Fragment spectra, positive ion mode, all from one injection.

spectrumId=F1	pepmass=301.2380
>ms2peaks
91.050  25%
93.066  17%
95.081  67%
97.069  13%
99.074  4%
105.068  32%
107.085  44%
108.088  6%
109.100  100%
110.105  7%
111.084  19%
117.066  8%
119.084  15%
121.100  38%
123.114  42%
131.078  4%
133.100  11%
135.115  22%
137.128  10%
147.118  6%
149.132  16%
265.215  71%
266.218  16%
C17H33O4+; most likely C17H32O4 as [M+H]+. No structure assigned. Estimated probability 0.74. Eluted at 1009 s.
Peak formulas, by exact mass: 265.215 C17H29O2+ (loss of 2 H2O); 149.132 C11H17+; 147.118 C11H15+; 135.115 C10H15+; 133.100 C10H13+; 121.100 C9H13+; 119.084 C9H11+; 109.100 C8H13+; 107.085 C8H11+; 105.068 C8H9+

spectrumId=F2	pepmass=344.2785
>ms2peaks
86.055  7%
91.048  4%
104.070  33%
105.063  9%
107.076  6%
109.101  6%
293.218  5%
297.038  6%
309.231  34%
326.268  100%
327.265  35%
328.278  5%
Tentative composition C19H38NO4+. Estimated probability 0.73. Eluted at 1015 s.
Peak formulas, by exact mass: 326.268 C19H36NO3+ (loss of H2O); 109.101 C8H13+; 104.070 C4H10NO2+

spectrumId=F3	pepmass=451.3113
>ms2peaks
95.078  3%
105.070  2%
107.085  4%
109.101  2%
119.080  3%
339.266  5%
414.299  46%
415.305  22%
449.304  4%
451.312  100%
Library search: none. Tentative formulas, best first: C24H43N4O2S+ 0.09. Fragments with one fitting formula: 119.080 C4H11N2O2+. Eluted at 1017 s.

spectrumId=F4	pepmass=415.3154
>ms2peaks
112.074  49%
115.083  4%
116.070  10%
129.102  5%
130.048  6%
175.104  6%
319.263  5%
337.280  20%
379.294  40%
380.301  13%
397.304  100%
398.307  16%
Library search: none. Tentative formulas, best first: C22H43N2O5+ 0.80. If right, neutral C22H42N2O5, [M+H]+. Under C22H43N2O5+: fragments: 397.304 C22H41N2O4+, 379.294 C22H39N2O3+, 337.280 C20H37N2O2+, 319.263 C21H35O2+, 130.048 C5H8NO3+, 129.102 C6H13N2O+, 116.070 C5H10NO2+, 112.074 C6H10NO+. Precursor loses H2O to 397.304, 2 H2O to 379.294. Eluted at 1020 s.

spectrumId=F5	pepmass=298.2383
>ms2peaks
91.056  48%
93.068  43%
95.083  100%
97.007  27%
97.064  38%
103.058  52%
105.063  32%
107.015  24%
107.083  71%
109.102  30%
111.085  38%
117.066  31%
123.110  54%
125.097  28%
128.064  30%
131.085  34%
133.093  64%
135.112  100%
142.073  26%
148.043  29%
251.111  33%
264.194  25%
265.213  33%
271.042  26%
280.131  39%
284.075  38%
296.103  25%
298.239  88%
Tentative composition C17H32NO3+. This ion alone may not settle the call. Much of the strong signal is not assigned to this ion. Eluted at 1026 s.

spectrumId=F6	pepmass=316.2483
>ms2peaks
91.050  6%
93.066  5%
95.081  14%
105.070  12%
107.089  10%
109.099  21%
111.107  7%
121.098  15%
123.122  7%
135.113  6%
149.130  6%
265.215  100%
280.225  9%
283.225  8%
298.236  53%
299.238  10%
Tentative composition C17H34NO4+. Eluted at 1027 s.

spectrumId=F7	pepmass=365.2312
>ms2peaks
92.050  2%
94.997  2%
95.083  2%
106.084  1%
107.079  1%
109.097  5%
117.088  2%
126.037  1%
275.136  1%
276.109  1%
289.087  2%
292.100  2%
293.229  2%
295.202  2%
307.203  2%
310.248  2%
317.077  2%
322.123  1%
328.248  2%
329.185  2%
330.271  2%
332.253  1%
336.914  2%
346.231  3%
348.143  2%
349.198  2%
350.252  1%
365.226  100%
Tentative composition C19H34NaO5+. This ion alone may not settle the call. Eluted at 1028 s.

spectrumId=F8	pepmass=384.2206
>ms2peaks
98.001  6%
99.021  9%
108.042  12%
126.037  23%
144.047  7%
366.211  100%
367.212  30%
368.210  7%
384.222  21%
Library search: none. Tentative formulas, best first: C20H34NO4S+ 0.56. If right, neutral C20H33NO4S, [M+H]+. Under C20H34NO4S+: main product ions: 366.211 C20H32NO3S+, 144.047 C6H10NOS+, 126.037 C6H8NS+. Precursor loses H2O to 366.211. Eluted at 1036 s.

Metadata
Organism: Bacteria (unidentified marine isolate)
Mass spectrometer: micrOTOF-Q II
Study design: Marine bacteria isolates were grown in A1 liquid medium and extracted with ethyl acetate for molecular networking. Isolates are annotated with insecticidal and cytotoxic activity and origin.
Sample: method: C18 reverse phase, ESI positive, micrOTOF-Q II; extract: ethyl acetate; medium: A1 liquid medium; insecticidal activity class: C; material: bacterial culture extract
Data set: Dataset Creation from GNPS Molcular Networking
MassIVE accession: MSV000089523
